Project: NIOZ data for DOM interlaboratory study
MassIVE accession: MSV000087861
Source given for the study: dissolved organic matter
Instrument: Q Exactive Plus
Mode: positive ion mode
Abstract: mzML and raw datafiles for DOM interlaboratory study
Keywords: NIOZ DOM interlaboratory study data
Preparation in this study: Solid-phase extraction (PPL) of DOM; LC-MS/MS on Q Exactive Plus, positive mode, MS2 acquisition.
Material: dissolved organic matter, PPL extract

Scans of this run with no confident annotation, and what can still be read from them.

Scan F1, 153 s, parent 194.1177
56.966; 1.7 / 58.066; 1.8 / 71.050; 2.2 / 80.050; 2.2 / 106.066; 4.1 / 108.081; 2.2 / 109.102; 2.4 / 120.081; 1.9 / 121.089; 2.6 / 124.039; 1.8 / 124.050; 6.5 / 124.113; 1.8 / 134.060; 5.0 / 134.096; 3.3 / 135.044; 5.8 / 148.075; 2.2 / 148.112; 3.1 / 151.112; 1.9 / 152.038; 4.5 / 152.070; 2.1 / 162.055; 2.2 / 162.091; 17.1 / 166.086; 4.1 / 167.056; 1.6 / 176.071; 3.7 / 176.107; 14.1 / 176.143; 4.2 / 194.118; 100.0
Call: Likely formula C11H15NO2 ([M+H]+, ion C11H16NO2+). Estimated probability 0.73.
Fragment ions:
58.066: C3H8N+
71.050: C4H7O+
80.050: C5H6N+
106.066: C7H8N+
108.081: C7H10N+
109.102: C8H13+
120.081: C8H10N+
121.089: C8H11N+•
124.039: C6H6NO2+
124.113: C8H14N+
134.060: C8H8NO+
134.096: C9H12N+
135.044: C8H7O2+
148.112: C10H14N+
151.112: C10H15O+
152.070: C8H10NO2+
162.091: C10H12NO+
166.086: C9H12NO2+
176.107: C11H14NO+
194.118: C11H16NO2+ (precursor)

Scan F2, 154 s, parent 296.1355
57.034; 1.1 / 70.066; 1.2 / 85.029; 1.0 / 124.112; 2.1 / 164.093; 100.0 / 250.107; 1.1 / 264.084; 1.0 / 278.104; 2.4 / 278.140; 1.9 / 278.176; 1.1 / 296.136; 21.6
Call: [M+H]+ of C12H17N5O4; a weak lead is n6-ethyladenosine, CCNc1ncnc2c1ncn2C1OC(CO)C(O)C1O or something close to it. Estimated probability 0.65.
Structure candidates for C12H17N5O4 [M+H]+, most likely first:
N6,N6-Dimethyladenosine, CN(C)c1ncnc2c1ncn2C1OC(CO)C(O)C1O, p=0.11
n6-ethyladenosine, CCNc1ncnc2c1ncn2C1OC(CO)C(O)C1O, p=0.07
other, p=0.82
Fragment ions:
164.093: C7H10N5+
296.136: C12H18N5O4+ (precursor)

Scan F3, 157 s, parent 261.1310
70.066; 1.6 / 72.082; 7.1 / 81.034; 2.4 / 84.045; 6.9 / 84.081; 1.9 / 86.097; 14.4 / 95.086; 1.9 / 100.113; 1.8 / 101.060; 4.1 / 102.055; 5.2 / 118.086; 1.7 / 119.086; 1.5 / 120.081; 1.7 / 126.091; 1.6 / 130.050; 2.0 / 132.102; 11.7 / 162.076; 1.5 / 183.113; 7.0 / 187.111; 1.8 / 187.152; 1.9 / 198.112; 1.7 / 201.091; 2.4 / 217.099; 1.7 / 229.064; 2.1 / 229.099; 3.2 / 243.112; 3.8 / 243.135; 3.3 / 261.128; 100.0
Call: By mass alone: 132.102 C6H14NO2+, 126.091 C7H12NO+, 120.081 C8H10N+, 119.086 C9H11+, 118.086 C5H12NO2+, 102.055 C4H8NO2+, 100.113 C6H14N+, 95.086 C7H11+, 86.097 C5H12N+, 84.081 C5H10N+, 84.045 C4H6NO+, 81.034 C5H5O+, 72.082 C4H10N+, 70.066 C4H8N+. Formula: undetermined. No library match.

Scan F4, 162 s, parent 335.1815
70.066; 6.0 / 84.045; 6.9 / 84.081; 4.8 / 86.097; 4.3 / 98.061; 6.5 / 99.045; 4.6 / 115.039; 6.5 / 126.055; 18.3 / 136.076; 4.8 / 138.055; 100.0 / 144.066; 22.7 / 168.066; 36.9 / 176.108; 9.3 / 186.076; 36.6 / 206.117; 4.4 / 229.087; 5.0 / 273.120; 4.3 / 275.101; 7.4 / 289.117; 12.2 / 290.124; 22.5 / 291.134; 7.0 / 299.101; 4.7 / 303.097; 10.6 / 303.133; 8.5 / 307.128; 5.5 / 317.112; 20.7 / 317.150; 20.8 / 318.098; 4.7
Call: Best ion formula, uncertain: C14H27N2O7+. Class: Organooxygen compounds. Estimated probability 0.77.
Fragment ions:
70.066: C4H8N+
84.045: C4H6NO+
84.081: C5H10N+
86.097: C5H12N+
98.061: C5H8NO+
99.045: C5H7O2+
115.039: C5H7O3+
126.055: C6H8NO2+
136.076: C8H10NO+
138.055: C7H8NO2+
144.066: C6H10NO3+
168.066: C8H10NO3+
176.108: C11H14NO+
186.076: C8H12NO4+
289.117: C12H19NO7+•
290.124: C12H20NO7+

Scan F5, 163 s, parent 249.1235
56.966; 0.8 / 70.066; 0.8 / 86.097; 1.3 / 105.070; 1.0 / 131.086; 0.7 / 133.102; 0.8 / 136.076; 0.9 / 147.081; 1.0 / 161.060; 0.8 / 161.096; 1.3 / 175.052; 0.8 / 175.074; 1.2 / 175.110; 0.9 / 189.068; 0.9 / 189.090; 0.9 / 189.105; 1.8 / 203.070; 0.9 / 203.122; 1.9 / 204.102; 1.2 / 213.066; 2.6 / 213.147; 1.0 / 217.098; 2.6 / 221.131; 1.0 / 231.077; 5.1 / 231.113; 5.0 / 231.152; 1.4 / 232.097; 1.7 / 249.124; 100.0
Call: Best ion formula, uncertain: C13H17N2O3+. Estimated probability 0.83.
Fragment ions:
70.066: C4H8N+
86.097: C5H12N+
105.070: C8H9+
131.086: C10H11+
133.102: C10H13+
136.076: C8H10NO+
147.081: C10H11O+
161.060: C10H9O2+
161.096: C11H13O+
203.070: C12H11O3+
204.102: C12H14NO2+
217.098: C12H13N2O2+
231.113: C13H15N2O2+
232.097: C13H14NO3+
249.124: C13H17N2O3+ (precursor)

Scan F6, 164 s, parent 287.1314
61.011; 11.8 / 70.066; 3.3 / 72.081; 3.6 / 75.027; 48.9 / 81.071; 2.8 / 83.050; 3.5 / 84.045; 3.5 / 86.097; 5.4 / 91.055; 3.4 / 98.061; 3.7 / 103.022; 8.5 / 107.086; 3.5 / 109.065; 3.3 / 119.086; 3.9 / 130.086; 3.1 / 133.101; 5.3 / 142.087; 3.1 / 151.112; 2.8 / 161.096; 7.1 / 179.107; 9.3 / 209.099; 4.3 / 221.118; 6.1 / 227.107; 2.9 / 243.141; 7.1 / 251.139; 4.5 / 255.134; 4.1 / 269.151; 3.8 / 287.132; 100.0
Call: By mass alone: 151.112 C10H15O+, 133.101 C10H13+, 130.086 C6H12NO2+, 119.086 C9H11+, 109.065 C7H9O+, 107.086 C8H11+, 98.061 C5H8NO+, 91.055 C7H7+, 86.097 C5H12N+, 84.045 C4H6NO+, 83.050 C5H7O+, 81.071 C6H9+, 72.081 C4H10N+, 70.066 C4H8N+. Formula: undetermined. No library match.

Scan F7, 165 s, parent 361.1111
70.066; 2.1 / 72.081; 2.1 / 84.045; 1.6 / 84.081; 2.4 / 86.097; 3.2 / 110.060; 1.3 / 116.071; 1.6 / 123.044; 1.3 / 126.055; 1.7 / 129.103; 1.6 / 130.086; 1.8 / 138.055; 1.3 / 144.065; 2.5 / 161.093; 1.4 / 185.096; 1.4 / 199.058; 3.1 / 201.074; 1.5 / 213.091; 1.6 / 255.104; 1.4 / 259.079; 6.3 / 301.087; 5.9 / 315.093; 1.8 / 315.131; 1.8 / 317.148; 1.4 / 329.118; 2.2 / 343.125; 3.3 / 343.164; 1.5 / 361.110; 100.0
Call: Mass differences fit C6H10O5 to 199.058. By mass alone: 144.065 C6H10NO3+, 138.055 C7H8NO2+, 130.086 C6H12NO2+, 129.103 C6H13N2O+, 126.055 C6H8NO2+, 123.044 C7H7O2+, 116.071 C5H10NO2+, 110.060 C6H8NO+, 86.097 C5H12N+, 84.081 C5H10N+, 84.045 C4H6NO+, 72.081 C4H10N+. Formula: undetermined. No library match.

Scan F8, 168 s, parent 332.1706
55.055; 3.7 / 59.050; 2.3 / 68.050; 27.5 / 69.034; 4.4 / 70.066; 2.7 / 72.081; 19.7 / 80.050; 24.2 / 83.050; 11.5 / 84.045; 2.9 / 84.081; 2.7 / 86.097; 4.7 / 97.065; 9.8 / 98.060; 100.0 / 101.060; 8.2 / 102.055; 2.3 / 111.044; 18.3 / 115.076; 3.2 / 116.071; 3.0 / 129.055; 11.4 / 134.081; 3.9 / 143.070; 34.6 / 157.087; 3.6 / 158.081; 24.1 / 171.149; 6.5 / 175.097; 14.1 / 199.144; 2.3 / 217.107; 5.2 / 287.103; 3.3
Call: Likely formula C15H25NO7 ([M+H]+, ion C15H26NO7+). Estimated probability 0.80.
Fragment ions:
68.050: C4H6N+
69.034: C4H5O+
72.081: C4H10N+
80.050: C5H6N+
83.050: C5H7O+
86.097: C5H12N+
97.065: C6H9O+
98.060: C5H8NO+
101.060: C5H9O2+
111.044: C6H7O2+
129.055: C6H9O3+
143.070: C7H11O3+
158.081: C7H12NO3+
175.097: C8H15O4+
217.107: C10H17O5+

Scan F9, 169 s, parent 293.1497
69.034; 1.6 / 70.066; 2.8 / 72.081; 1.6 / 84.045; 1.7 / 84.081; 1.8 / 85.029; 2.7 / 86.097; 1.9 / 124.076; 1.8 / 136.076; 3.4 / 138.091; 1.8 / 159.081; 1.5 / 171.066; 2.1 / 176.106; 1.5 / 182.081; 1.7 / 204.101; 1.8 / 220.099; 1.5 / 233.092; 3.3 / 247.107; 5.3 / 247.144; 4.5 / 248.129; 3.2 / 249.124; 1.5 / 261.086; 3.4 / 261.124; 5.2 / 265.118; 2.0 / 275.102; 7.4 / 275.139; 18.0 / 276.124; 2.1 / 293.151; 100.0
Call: The ion is C15H21N2O4+.

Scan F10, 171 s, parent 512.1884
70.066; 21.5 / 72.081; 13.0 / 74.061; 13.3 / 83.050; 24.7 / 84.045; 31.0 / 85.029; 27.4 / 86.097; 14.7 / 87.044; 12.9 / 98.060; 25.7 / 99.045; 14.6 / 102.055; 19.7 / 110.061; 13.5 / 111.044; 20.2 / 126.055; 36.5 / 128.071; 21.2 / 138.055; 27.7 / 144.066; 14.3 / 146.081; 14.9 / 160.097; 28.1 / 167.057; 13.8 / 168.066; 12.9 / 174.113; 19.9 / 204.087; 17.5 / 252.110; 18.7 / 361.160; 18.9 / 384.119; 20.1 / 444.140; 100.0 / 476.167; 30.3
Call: By mass alone: 174.113 C8H16NO3+, 168.066 C8H10NO3+, 167.057 C6H7N4O2+, 160.097 C7H14NO3+, 144.066 C6H10NO3+, 138.055 C7H8NO2+, 128.071 C6H10NO2+, 126.055 C6H8NO2+, 111.044 C6H7O2+, 110.061 C6H8NO+, 102.055 C4H8NO2+, 99.045 C5H7O2+, 98.060 C5H8NO+, 87.044 C4H7O2+, 86.097 C5H12N+, 85.029 C4H5O2+, 84.045 C4H6NO+, 83.050 C5H7O+, 74.061 C3H8NO+, 72.081 C4H10N+, 70.066 C4H8N+. Formula: undetermined. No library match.

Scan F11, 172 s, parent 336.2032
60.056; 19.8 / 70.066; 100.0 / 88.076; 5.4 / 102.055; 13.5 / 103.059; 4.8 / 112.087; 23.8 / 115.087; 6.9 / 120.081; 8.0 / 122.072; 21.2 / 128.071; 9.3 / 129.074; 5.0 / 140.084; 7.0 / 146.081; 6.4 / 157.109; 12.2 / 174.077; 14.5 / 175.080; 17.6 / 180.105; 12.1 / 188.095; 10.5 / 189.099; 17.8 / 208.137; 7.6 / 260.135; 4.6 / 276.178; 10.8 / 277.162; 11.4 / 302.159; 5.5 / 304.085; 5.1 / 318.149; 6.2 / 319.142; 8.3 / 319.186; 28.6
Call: Likely formula C16H25N5O3 ([M+H]+, ion C16H26N5O3+). Class: Carboxylic acids and derivatives. A better scan would help confirm this. Estimated probability 0.90.
Fragment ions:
70.066: C4H8N+
88.076: C4H10NO+
102.055: C4H8NO2+
112.087: C5H10N3+
115.087: C5H11N2O+
120.081: C8H10N+
122.072: C6H8N3+
128.071: C6H10NO2+
146.081: C6H12NO3+
157.109: C6H13N4O+
188.095: C11H12N2O+•
189.099: C6H13N4O3+

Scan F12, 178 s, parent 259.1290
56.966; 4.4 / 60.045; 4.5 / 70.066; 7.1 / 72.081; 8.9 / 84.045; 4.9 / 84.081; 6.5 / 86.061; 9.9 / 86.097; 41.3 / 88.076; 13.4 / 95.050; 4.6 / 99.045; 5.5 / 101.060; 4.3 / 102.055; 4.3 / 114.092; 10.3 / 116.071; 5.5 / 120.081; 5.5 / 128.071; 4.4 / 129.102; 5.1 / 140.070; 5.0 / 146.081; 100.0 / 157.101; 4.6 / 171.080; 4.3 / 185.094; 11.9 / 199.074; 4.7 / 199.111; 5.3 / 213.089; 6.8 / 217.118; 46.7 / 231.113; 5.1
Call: Likely formula C11H18N2O5 ([M+H]+, ion C11H19N2O5+). Estimated probability 0.82.
Fragment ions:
60.045: C2H6NO+
70.066: C4H8N+
72.081: C4H10N+
84.045: C4H6NO+
84.081: C5H10N+
86.061: C4H8NO+
86.097: C5H12N+
88.076: C4H10NO+
95.050: C6H7O+
99.045: C5H7O2+
101.060: C5H9O2+
102.055: C4H8NO2+
114.092: C6H12NO+
116.071: C5H10NO2+
120.081: C8H10N+
128.071: C6H10NO2+
129.102: C6H13N2O+
140.070: C7H10NO2+
146.081: C6H12NO3+
217.118: C9H17N2O4+

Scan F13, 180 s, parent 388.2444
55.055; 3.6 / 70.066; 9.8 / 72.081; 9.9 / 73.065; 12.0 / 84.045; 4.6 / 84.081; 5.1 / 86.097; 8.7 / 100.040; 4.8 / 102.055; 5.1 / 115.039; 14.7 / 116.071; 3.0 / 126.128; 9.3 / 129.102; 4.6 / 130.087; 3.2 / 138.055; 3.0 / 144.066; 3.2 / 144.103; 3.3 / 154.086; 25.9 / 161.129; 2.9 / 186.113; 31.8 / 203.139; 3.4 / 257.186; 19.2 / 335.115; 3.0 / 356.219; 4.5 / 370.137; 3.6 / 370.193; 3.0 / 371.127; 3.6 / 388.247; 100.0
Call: Best ion formula, uncertain: C18H34N3O6+. Estimated probability 0.77.
Fragment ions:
55.055: C4H7+
70.066: C4H8N+
72.081: C4H10N+
73.065: C4H9O+
84.045: C4H6NO+
84.081: C5H10N+
86.097: C5H12N+
100.040: C4H6NO2+
102.055: C4H8NO2+
115.039: C5H7O3+
116.071: C5H10NO2+
126.128: C8H16N+
129.102: C6H13N2O+
130.087: C6H12NO2+
138.055: C7H8NO2+
144.066: C6H10NO3+
144.103: C7H14NO2+
154.086: C8H12NO2+
161.129: C7H17N2O2+
186.113: C9H16NO3+
203.139: C9H19N2O3+
257.186: C13H25N2O3+
356.219: C17H30N3O5+
388.247: C18H34N3O6+ (precursor)

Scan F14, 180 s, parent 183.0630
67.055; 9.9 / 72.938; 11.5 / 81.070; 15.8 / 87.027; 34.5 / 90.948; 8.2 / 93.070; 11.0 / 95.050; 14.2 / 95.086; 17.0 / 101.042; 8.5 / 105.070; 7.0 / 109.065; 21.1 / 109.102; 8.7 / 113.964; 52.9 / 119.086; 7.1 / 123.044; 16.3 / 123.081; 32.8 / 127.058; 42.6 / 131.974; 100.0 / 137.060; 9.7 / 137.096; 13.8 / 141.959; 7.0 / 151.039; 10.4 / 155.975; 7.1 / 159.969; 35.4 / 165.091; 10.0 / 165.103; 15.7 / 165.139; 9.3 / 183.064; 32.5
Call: Best ion formula, uncertain: C7H12NaO4+. Much of the strong signal is not assigned to this ion.

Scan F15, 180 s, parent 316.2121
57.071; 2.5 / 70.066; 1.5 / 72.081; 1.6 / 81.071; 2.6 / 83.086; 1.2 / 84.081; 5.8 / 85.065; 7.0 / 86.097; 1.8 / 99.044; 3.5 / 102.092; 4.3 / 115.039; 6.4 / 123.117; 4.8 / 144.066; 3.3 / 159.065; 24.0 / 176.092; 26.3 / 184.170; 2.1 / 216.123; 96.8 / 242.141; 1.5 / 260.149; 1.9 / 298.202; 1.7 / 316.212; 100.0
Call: [M+H]+ of C16H29NO5; best candidate, uncertain: COC(=O)CCC(=O)OCCN1C(C)(C)CC(O)CC1(C)C. Estimated probability 0.66.
Structure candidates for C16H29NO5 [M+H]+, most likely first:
COC(=O)CCC(=O)OCCN1C(C)(C)CC(O)CC1(C)C, p=0.66
C=C(CC(=O)OC)OOCCN1C(C)(C)CC(O)CC1(C)C, p=0.06
COC(=O)CCC(=O)OCCN1C(C)(C)CCC(O)C1(C)C, p=0.03
other, p=0.25
Fragment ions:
84.081: C5H10N+
85.065: C5H9O+
102.092: C5H12NO+
115.039: C5H7O3+
123.117: C9H15+
159.065: C7H11O4+
176.092: C7H14NO4+
216.123: C10H18NO4+
316.212: C16H30NO5+ (precursor)

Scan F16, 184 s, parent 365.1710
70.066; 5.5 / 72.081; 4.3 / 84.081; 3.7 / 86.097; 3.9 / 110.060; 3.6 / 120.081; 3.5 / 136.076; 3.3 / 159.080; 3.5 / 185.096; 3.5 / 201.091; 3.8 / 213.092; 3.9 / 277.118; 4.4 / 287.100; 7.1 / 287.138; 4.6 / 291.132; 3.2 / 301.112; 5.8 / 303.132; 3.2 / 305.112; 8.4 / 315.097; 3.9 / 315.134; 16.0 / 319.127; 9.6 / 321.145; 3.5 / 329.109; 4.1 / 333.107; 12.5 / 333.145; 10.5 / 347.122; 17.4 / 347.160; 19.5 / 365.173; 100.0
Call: Likely formula C18H24N2O6 ([M+H]+, ion C18H25N2O6+). Estimated probability 0.81.
Fragment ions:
70.066: C4H8N+
72.081: C4H10N+
84.081: C5H10N+
86.097: C5H12N+
110.060: C6H8NO+
120.081: C8H10N+
136.076: C8H10NO+
159.080: C11H11O+
185.096: C13H13O+
201.091: C13H13O2+
213.092: C14H13O2+
287.138: C13H21NO6+•
315.134: C17H19N2O4+
321.145: C16H21N2O5+
333.145: C17H21N2O5+
347.160: C18H23N2O5+
365.173: C18H25N2O6+ (precursor)

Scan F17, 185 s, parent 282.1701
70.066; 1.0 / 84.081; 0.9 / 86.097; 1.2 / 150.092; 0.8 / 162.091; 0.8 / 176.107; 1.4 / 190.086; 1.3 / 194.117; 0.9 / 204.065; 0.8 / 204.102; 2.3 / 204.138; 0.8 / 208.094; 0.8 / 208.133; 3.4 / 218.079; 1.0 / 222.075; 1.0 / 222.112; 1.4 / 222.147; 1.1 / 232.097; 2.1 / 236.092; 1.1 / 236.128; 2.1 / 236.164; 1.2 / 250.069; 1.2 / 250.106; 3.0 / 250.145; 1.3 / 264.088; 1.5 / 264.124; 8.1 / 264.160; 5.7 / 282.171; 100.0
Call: Likely formula C15H23NO4 ([M+H]+, ion C15H24NO4+).

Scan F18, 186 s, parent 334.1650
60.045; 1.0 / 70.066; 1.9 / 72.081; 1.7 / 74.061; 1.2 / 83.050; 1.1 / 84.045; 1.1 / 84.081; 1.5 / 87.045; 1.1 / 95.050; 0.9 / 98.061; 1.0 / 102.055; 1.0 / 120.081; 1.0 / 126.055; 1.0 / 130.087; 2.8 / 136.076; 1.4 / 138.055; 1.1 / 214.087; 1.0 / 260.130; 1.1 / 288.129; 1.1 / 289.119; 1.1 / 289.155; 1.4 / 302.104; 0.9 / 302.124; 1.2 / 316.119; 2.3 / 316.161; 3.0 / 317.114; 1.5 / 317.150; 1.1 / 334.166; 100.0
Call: Best ion formula, uncertain: C18H24NO5+. Estimated probability 0.72.
Fragment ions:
60.045: C2H6NO+
70.066: C4H8N+
72.081: C4H10N+
74.061: C3H8NO+
83.050: C5H7O+
84.045: C4H6NO+
84.081: C5H10N+
87.045: C4H7O2+
95.050: C6H7O+
98.061: C5H8NO+
102.055: C4H8NO2+
120.081: C8H10N+
126.055: C6H8NO2+
130.087: C6H12NO2+
136.076: C8H10NO+
138.055: C7H8NO2+
214.087: C13H12NO2+
334.166: C18H24NO5+ (precursor)

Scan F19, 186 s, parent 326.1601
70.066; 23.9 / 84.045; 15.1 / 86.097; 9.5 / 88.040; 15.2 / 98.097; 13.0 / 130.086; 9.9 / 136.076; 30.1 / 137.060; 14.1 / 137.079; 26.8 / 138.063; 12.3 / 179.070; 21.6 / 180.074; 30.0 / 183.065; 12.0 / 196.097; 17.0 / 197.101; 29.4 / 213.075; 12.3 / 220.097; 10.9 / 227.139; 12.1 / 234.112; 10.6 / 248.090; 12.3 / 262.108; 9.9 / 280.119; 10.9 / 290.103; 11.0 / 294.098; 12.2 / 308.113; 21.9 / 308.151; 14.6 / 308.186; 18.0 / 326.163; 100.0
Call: Likely formula C16H23NO6 ([M+H]+, ion C16H24NO6+). Estimated probability 0.70.
Fragment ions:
70.066: C4H8N+
84.045: C4H6NO+
86.097: C5H12N+
88.040: C3H6NO2+
98.097: C6H12N+
130.086: C6H12NO2+
136.076: C8H10NO+
137.060: C8H9O2+
179.070: C10H11O3+
183.065: C9H11O4+
196.097: C10H14NO3+
220.097: C12H14NO3+
262.108: C14H16NO4+
280.119: C14H18NO5+
308.151: C16H22NO5+
326.163: C16H24NO6+ (precursor)
